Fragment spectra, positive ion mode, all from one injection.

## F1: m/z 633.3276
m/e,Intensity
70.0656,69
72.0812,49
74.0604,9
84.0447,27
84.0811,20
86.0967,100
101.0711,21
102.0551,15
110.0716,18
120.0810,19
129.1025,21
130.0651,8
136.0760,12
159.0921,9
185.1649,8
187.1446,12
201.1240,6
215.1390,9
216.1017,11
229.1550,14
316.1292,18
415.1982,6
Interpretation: Ion C30H45N6O9+, likely [M+H]+ of C30H44N6O9; structure open. A better scan would help confirm this. tR 183 s.
Annotated peaks: m/z 70.0656 C4H8N+; m/z 72.0812 C4H10N+; m/z 74.0604 C3H8NO+; m/z 84.0447 C4H6NO+; m/z 84.0811 C5H10N+; m/z 86.0967 C5H12N+; m/z 101.0711 C4H9N2O+; m/z 102.0551 C4H8NO2+; m/z 110.0716 C5H8N3+; m/z 120.0810 C8H10N+; m/z 130.0651 C9H8N+; m/z 136.0760 C8H10NO+; m/z 159.0921 C10H11N2+; m/z 185.1649 C10H21N2O+; m/z 187.1446 C9H19N2O2+; m/z 201.1240 C9H17N2O3+; m/z 215.1390 C10H19N2O3+; m/z 216.1017 C13H14NO2+; m/z 229.1550 C11H21N2O3+; m/z 316.1292 C16H18N3O4+

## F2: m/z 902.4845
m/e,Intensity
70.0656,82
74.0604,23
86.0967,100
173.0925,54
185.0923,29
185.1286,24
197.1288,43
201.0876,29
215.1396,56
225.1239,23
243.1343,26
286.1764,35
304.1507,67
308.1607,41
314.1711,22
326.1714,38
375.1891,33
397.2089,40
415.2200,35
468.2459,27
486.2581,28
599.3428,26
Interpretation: Ion formula probably C39H68N9O15+. tR 168 s.
Annotated peaks: m/z 70.0656 C4H8N+; m/z 74.0604 C3H8NO+; m/z 86.0967 C5H12N+; m/z 173.0925 C7H13N2O3+; m/z 185.0923 C8H13N2O3+; m/z 185.1286 C9H17N2O2+; m/z 197.1288 C10H17N2O2+; m/z 201.0876 C8H13N2O4+; m/z 215.1396 C10H19N2O3+; m/z 225.1239 C11H17N2O3+; m/z 243.1343 C11H19N2O4+; m/z 286.1764 C13H24N3O4+; m/z 308.1607 C15H22N3O4+; m/z 314.1711 C14H24N3O5+

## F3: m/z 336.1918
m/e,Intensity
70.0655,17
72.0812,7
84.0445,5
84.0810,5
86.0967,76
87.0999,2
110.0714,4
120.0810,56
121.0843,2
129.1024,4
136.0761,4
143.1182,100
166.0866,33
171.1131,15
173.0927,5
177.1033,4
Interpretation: [M+H]+ of C17H25N3O4; a weak lead is Gly-Leu-Phe, CC(C)CC(NC(=O)CN)C(=O)NC(Cc1ccccc1)C(=O)O or something close to it. tR 179 s.
Annotated peaks: m/z 70.0655 C4H8N+; m/z 72.0812 C4H10N+; m/z 84.0445 C4H6NO+; m/z 84.0810 C5H10N+; m/z 86.0967 C5H12N+; m/z 120.0810 C8H10N+; m/z 143.1182 C7H15N2O+; m/z 166.0866 C9H12NO2+; m/z 171.1131 C8H15N2O2+; m/z 173.0927 C7H13N2O3+
Possible structures for C17H25N3O4 [M+H]+ (probability): Gly-Ile-Phe, CCC(C)C(NC(=O)CN)C(=O)NC(Cc1ccccc1)C(=O)O, p=0.22; Gly-Leu-Phe, CC(C)CC(NC(=O)CN)C(=O)NC(Cc1ccccc1)C(=O)O, p=0.19; none of these, p=0.59

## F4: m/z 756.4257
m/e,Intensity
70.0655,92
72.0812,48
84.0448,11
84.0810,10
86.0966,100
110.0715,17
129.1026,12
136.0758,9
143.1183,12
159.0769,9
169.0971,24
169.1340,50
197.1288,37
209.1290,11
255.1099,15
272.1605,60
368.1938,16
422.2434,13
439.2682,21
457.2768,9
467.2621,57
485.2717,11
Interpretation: Small ions: 169.1340 C9H17N2O+, 159.0769 C6H11N2O3+, 143.1183 C7H15N2O+, 136.0758 C8H10NO+, 110.0715 C5H8N3+, 86.0966 C5H12N+, 84.0810 C5H10N+, 84.0448 C4H6NO+, 72.0812 C4H10N+, 70.0655 C4H8N+. Often a marker: 110.0715 (histidine immonium), 86.0966 (leucine or isoleucine immonium), 70.0655 (proline immonium); isomers are possible. Formula: undetermined. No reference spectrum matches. tR 169 s.

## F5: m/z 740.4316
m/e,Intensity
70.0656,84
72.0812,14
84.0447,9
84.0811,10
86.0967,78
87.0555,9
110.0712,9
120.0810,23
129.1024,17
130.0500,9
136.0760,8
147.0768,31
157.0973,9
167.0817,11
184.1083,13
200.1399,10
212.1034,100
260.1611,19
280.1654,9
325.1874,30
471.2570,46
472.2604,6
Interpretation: Small ions: 167.0817 C8H11N2O2+, 157.0973 C7H13N2O2+, 147.0768 C5H11N2O3+, 136.0760 C8H10NO+, 130.0500 C5H8NO3+, 120.0810 C8H10N+, 110.0712 C5H8N3+, 87.0555 C3H7N2O+, 86.0967 C5H12N+, 84.0811 C5H10N+, 84.0447 C4H6NO+, 72.0812 C4H10N+, 70.0656 C4H8N+. Often a marker: 120.0810 (phenylalanine immonium), 86.0967 (leucine or isoleucine immonium), 70.0656 (proline immonium); isomers are possible. Formula: undetermined. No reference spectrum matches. tR 184 s.

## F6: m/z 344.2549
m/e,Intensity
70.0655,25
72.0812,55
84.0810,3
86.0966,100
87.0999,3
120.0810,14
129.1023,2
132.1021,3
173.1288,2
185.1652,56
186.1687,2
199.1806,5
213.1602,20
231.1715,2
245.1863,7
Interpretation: [M+H]+ of C17H33N3O4; a weak lead is Val-Leu-Ile, CCC(C)C(NC(=O)C(CC(C)C)NC(=O)C(N)C(C)C)C(=O)O or something close to it. Class: Polypeptides. tR 170 s.
Annotated peaks: m/z 70.0655 C4H8N+; m/z 72.0812 C4H10N+; m/z 86.0966 C5H12N+; m/z 120.0810 C8H10N+; m/z 185.1652 C10H21N2O+; m/z 199.1806 C11H23N2O+; m/z 213.1602 C11H21N2O2+; m/z 245.1863 C12H25N2O3+ (C5H9NO lost)
Possible structures for C17H33N3O4 [M+H]+ (probability): Val-Ile-Ile, CCC(C)C(NC(=O)C(NC(=O)C(N)C(C)C)C(C)CC)C(=O)O, p=0.06; Val-Ile-Leu, CCC(C)C(NC(=O)C(N)C(C)C)C(=O)NC(CC(C)C)C(=O)O, p=0.04; Val-Leu-Ile, CCC(C)C(NC(=O)C(CC(C)C)NC(=O)C(N)C(C)C)C(=O)O, p=0.03; none of these, p=0.87

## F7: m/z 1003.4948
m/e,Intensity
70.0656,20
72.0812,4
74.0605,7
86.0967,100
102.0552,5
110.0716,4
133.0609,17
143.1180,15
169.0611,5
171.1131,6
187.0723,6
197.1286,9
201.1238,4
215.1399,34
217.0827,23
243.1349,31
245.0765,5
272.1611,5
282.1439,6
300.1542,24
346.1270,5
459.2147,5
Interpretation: Ion formula probably C42H71N10O18+. tR 178 s.
Annotated peaks: m/z 70.0656 C4H8N+; m/z 72.0812 C4H10N+; m/z 74.0605 C3H8NO+; m/z 86.0967 C5H12N+; m/z 102.0552 C4H8NO2+; m/z 110.0716 C5H8N3+; m/z 133.0609 C4H9N2O3+; m/z 143.1180 C7H15N2O+; m/z 169.0611 C7H9N2O3+; m/z 171.1131 C8H15N2O2+; m/z 197.1286 C10H17N2O2+; m/z 215.1399 C10H19N2O3+; m/z 245.0765 C9H13N2O6+; m/z 300.1542 C9H18N9O3+; m/z 346.1270 C14H16N7O4+

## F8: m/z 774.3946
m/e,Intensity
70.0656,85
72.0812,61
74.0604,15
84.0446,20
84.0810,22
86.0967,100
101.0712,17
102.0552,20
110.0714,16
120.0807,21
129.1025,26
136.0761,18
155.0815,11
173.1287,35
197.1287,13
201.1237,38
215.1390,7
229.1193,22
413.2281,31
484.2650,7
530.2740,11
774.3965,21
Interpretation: Small ions: 173.1287 C8H17N2O2+, 136.0761 C8H10NO+, 120.0807 C8H10N+, 110.0714 C5H8N3+, 102.0552 C4H8NO2+, 101.0712 C4H9N2O+, 86.0967 C5H12N+, 84.0810 C5H10N+, 84.0446 C4H6NO+, 74.0604 C3H8NO+, 72.0812 C4H10N+, 70.0656 C4H8N+. Often a marker: 136.0761 (tyrosine immonium), 120.0807 (phenylalanine immonium), 110.0714 (histidine immonium); isomers are possible. Formula: undetermined. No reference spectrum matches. tR 172 s.

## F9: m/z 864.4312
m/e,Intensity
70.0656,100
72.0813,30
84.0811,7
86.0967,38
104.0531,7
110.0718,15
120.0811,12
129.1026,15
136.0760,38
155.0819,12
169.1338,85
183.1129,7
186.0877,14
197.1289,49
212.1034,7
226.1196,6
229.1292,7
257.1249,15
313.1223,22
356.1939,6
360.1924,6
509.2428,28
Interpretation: Small ions: 169.1338 C9H17N2O+, 155.0819 C7H11N2O2+, 136.0760 C8H10NO+, 120.0811 C8H10N+, 86.0967 C5H12N+, 84.0811 C5H10N+, 72.0813 C4H10N+, 70.0656 C4H8N+. Often a marker: 136.0760 (tyrosine immonium), 86.0967 (leucine or isoleucine immonium), 70.0656 (proline immonium); isomers are possible. Formula: undetermined. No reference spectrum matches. tR 178 s.

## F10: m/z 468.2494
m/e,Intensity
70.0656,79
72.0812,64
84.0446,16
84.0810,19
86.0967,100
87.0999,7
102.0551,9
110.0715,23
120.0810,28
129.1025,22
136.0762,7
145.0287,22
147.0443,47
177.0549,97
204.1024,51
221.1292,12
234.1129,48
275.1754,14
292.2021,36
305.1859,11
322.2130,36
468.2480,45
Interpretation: [M+H]+ of C26H33N3O5; a weak lead is COc1cc(C=CC(=O)N(CCCCN)CCCNC(=O)C=Cc2ccc(O)cc2)ccc1O or something close to it. Class: Cinnamic acids and derivatives. tR 180 s.
Annotated peaks: m/z 70.0656 C4H8N+; m/z 72.0812 C4H10N+; m/z 84.0446 C4H6NO+; m/z 84.0810 C5H10N+; m/z 86.0967 C5H12N+; m/z 102.0551 C4H8NO2+; m/z 110.0715 C5H8N3+; m/z 120.0810 C8H10N+; m/z 136.0762 C8H10NO+; m/z 145.0287 C9H5O2+; m/z 147.0443 C9H7O2+; m/z 177.0549 C10H9O3+; m/z 204.1024 C12H14NO2+; m/z 221.1292 C12H17N2O2+; m/z 234.1129 C13H16NO3+; m/z 275.1754 C16H23N2O2+; m/z 292.2021 C16H26N3O2+; m/z 305.1859 C17H25N2O3+; m/z 322.2130 C17H28N3O3+; m/z 468.2480 C26H34N3O5+ precursor
Possible structures for C26H33N3O5 [M+H]+ (probability): COc1cc(C=CC(=O)N(CCCCN)CCCNC(=O)C=Cc2ccc(O)cc2)ccc1O, p=0.09; COc1cc(C=CC(=O)NCCCCNCCCNC(=O)C=Cc2ccc(O)cc2)ccc1O, p=0.07; COc1cc(C=CC(=O)NCCCN(CCCCN)C(=O)C=Cc2ccc(O)cc2)ccc1O, p=0.06; COc1cc(C=CC(=O)NCCCNCCCCNC(=O)C=Cc2ccc(O)cc2)ccc1O, p=0.06; none of these, p=0.72

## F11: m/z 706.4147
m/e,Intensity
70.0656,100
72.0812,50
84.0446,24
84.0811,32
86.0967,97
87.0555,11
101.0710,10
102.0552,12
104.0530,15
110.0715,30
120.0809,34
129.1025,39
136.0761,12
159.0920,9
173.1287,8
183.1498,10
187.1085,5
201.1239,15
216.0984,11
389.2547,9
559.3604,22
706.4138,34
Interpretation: Small ions: 173.1287 C8H17N2O2+, 159.0920 C10H11N2+, 136.0761 C8H10NO+, 120.0809 C8H10N+, 110.0715 C5H8N3+, 102.0552 C4H8NO2+, 101.0710 C4H9N2O+, 87.0555 C3H7N2O+, 86.0967 C5H12N+, 84.0811 C5H10N+, 84.0446 C4H6NO+, 72.0812 C4H10N+, 70.0656 C4H8N+. Often a marker: 120.0809 (phenylalanine immonium), 110.0715 (histidine immonium), 86.0967 (leucine or isoleucine immonium); isomers are possible. Formula: undetermined. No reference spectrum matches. tR 180 s.

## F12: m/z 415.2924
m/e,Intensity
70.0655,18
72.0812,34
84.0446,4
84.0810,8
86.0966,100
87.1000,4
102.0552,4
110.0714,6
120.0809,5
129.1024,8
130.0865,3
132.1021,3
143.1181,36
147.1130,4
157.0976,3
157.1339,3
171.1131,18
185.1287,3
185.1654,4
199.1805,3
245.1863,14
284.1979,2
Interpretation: [M+H]+ of C20H38N4O5; a weak lead is CC(C)CC(NC(=O)C(CC(C)C)NC(=O)C(NC(=O)C(C)N)C(C)C)C(=O)O or something close to it. Class: Polypeptides. tR 183 s.
Annotated peaks: m/z 70.0655 C4H8N+; m/z 72.0812 C4H10N+; m/z 84.0810 C5H10N+; m/z 86.0966 C5H12N+; m/z 110.0714 C5H8N3+; m/z 120.0809 C8H10N+; m/z 143.1181 C7H15N2O+; m/z 171.1131 C8H15N2O2+; m/z 185.1654 C10H21N2O+; m/z 245.1863 C12H25N2O3+

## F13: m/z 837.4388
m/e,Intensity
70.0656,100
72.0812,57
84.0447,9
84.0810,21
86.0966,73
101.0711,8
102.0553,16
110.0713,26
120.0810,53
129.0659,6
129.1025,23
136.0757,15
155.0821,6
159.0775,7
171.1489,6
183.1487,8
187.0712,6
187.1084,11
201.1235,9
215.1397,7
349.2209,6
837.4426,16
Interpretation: Small ions: 155.0821 C7H11N2O2+, 129.0659 C5H9N2O2+, 120.0810 C8H10N+, 110.0713 C5H8N3+, 102.0553 C4H8NO2+, 101.0711 C4H9N2O+, 86.0966 C5H12N+, 84.0810 C5H10N+, 84.0447 C4H6NO+, 72.0812 C4H10N+, 70.0656 C4H8N+. Often a marker: 120.0810 (phenylalanine immonium), 110.0713 (histidine immonium), 86.0966 (leucine or isoleucine immonium); isomers are possible. Formula: undetermined. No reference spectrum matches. tR 177 s.

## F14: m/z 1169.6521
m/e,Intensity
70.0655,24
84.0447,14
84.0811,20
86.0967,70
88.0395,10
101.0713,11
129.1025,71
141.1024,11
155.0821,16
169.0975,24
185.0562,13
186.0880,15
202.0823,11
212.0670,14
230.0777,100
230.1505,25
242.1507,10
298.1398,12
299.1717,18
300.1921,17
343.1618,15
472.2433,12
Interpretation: Small ions: 169.0975 C8H13N2O2+, 155.0821 C7H11N2O2+, 141.1024 C7H13N2O+, 101.0713 C4H9N2O+, 88.0395 C3H6NO2+, 86.0967 C5H12N+, 84.0811 C5H10N+, 84.0447 C4H6NO+, 70.0655 C4H8N+. Often a marker: 86.0967 (leucine or isoleucine immonium), 84.0811 (lysine or pipecolate immonium), 70.0655 (proline immonium); isomers are possible. Formula: undetermined. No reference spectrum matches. tR 174 s.

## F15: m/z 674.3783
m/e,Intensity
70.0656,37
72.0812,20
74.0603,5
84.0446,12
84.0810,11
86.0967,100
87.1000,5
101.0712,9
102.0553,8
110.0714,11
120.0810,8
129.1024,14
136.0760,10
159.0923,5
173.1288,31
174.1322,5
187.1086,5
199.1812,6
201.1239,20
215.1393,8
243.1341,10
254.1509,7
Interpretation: Small ions: 173.1288 C8H17N2O2+, 159.0923 C10H11N2+, 136.0760 C8H10NO+, 120.0810 C8H10N+, 110.0714 C5H8N3+, 102.0553 C4H8NO2+, 101.0712 C4H9N2O+, 86.0967 C5H12N+, 84.0810 C5H10N+, 84.0446 C4H6NO+, 74.0603 C3H8NO+, 72.0812 C4H10N+, 70.0656 C4H8N+. Often a marker: 86.0967 (leucine or isoleucine immonium), 70.0656 (proline immonium); isomers are possible. Formula: undetermined. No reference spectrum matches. tR 177 s.

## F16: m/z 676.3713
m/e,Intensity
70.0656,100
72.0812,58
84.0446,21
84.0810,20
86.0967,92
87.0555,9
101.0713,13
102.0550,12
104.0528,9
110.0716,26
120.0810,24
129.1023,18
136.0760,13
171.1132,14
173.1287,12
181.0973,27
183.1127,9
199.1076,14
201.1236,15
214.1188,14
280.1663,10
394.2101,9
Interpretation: Ion C32H50N7O9+, likely [M+H]+ of C32H49N7O9; structure open. tR 179 s.
Annotated peaks: m/z 70.0656 C4H8N+; m/z 72.0812 C4H10N+; m/z 84.0446 C4H6NO+; m/z 84.0810 C5H10N+; m/z 86.0967 C5H12N+; m/z 87.0555 C3H7N2O+; m/z 101.0713 C4H9N2O+; m/z 102.0550 C4H8NO2+; m/z 110.0716 C5H8N3+; m/z 120.0810 C8H10N+; m/z 136.0760 C8H10NO+; m/z 171.1132 C8H15N2O2+; m/z 173.1287 C8H17N2O2+; m/z 181.0973 C9H13N2O2+; m/z 183.1127 C9H15N2O2+; m/z 199.1076 C9H15N2O3+; m/z 201.1236 C9H17N2O3+; m/z 214.1188 C9H16N3O3+; m/z 280.1663 C14H22N3O3+; m/z 394.2101 C18H28N5O5+

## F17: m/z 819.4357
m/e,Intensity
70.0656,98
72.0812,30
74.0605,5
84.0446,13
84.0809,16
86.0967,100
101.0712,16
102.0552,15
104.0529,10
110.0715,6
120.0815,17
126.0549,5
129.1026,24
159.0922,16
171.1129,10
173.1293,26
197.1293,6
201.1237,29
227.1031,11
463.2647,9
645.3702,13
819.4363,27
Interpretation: Ion C35H60N10NaO11+, likely [M+Na]+ of C35H60N10O11; structure open. Another ion of the same compound would help confirm this. tR 183 s.
Annotated peaks: m/z 70.0656 C4H8N+; m/z 72.0812 C4H10N+; m/z 74.0605 C3H8NO+; m/z 84.0446 C4H6NO+; m/z 84.0809 C5H10N+; m/z 86.0967 C5H12N+; m/z 101.0712 C4H9N2O+; m/z 102.0552 C4H8NO2+; m/z 110.0715 C5H8N3+; m/z 120.0815 C8H10N+; m/z 126.0549 C6H8NO2+; m/z 159.0922 C10H11N2+; m/z 171.1129 C8H15N2O2+; m/z 173.1293 C8H17N2O2+; m/z 197.1293 C10H17N2O2+; m/z 201.1237 C9H17N2O3+; m/z 227.1031 C10H15N2O4+; m/z 819.4363 C35H60N10NaO11+ precursor

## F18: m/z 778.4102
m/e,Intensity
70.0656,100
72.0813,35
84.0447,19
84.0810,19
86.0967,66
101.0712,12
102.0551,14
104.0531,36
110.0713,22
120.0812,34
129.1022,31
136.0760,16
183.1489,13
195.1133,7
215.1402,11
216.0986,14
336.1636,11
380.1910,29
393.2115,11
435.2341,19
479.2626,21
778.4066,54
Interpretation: Ion formula probably C35H56N9O11+. Another ion of the same compound would help confirm this. tR 168 s.
Annotated peaks: m/z 70.0656 C4H8N+; m/z 72.0813 C4H10N+; m/z 84.0447 C4H6NO+; m/z 84.0810 C5H10N+; m/z 86.0967 C5H12N+; m/z 101.0712 C4H9N2O+; m/z 102.0551 C4H8NO2+; m/z 110.0713 C5H8N3+; m/z 120.0812 C8H10N+; m/z 136.0760 C8H10NO+; m/z 183.1489 C10H19N2O+; m/z 195.1133 C10H15N2O2+; m/z 215.1402 C10H19N2O3+; m/z 336.1636 C10H22N7O6+; m/z 778.4066 C35H56N9O11+ precursor

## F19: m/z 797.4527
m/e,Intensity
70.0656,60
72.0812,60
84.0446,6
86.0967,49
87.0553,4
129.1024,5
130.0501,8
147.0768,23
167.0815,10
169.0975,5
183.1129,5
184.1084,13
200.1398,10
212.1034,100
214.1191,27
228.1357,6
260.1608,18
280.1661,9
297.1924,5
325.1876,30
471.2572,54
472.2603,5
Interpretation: Ion C35H61N10O11+, likely [M+H]+ of C35H60N10O11; structure open. Class: Polypeptides. tR 183 s.
Annotated peaks: m/z 70.0656 C4H8N+; m/z 72.0812 C4H10N+; m/z 84.0446 C4H6NO+; m/z 86.0967 C5H12N+; m/z 87.0553 C3H7N2O+; m/z 130.0501 C5H8NO3+; m/z 147.0768 C5H11N2O3+; m/z 167.0815 C8H11N2O2+; m/z 169.0975 C8H13N2O2+; m/z 183.1129 C9H15N2O2+; m/z 184.1084 C8H14N3O2+; m/z 200.1398 C9H18N3O2+; m/z 212.1034 C9H14N3O3+; m/z 214.1191 C9H16N3O3+; m/z 260.1608 C11H22N3O4+; m/z 280.1661 C14H22N3O3+

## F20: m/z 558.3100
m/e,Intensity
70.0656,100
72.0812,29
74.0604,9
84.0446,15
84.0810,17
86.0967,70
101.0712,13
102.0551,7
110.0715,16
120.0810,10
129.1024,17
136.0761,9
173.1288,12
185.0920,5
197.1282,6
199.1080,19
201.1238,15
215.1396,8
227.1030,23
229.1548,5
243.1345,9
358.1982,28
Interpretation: Small ions: 173.1288 C8H17N2O2+, 136.0761 C8H10NO+, 120.0810 C8H10N+, 110.0715 C5H8N3+, 102.0551 C4H8NO2+, 101.0712 C4H9N2O+, 86.0967 C5H12N+, 84.0810 C5H10N+, 84.0446 C4H6NO+, 74.0604 C3H8NO+, 72.0812 C4H10N+, 70.0656 C4H8N+. Often a marker: 110.0715 (histidine immonium), 86.0967 (leucine or isoleucine immonium), 84.0810 (lysine or pipecolate immonium); isomers are possible. Formula: undetermined. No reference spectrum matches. tR 171 s.

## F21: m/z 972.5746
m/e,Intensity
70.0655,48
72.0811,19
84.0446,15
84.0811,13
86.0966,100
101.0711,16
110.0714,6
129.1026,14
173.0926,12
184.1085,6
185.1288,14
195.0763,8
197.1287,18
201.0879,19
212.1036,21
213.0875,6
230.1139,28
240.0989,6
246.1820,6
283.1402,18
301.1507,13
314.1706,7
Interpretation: Small ions: 173.0926 C7H13N2O3+, 110.0714 C5H8N3+, 101.0711 C4H9N2O+, 86.0966 C5H12N+, 84.0811 C5H10N+, 84.0446 C4H6NO+, 72.0811 C4H10N+, 70.0655 C4H8N+. Often a marker: 86.0966 (leucine or isoleucine immonium), 84.0446 (glutamate or glutamine fragment), 70.0655 (proline immonium); isomers are possible. Formula: undetermined. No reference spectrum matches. tR 181 s.

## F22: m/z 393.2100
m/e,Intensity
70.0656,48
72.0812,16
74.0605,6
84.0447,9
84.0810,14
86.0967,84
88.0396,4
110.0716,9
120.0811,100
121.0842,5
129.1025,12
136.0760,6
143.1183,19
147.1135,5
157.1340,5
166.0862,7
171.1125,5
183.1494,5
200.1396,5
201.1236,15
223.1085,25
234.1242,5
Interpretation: Small ions: 143.1183 C7H15N2O+, 136.0760 C8H10NO+, 120.0811 C8H10N+, 110.0716 C5H8N3+, 86.0967 C5H12N+, 84.0810 C5H10N+, 84.0447 C4H6NO+, 74.0605 C3H8NO+, 72.0812 C4H10N+, 70.0656 C4H8N+. Often a marker: 120.0811 (phenylalanine immonium), 86.0967 (leucine or isoleucine immonium), 70.0656 (proline immonium); isomers are possible. Candidate ion formulas, none certain: C14H29N6O7+ (score 0.21, explains 100%). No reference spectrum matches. tR 175 s.

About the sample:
Organism or sample type: Mus musculus
Acquired on: Q Exactive
Sample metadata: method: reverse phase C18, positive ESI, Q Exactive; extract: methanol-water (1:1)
Title: ABX 3D Mouse Plates 1-16
Keywords: 3DMouse
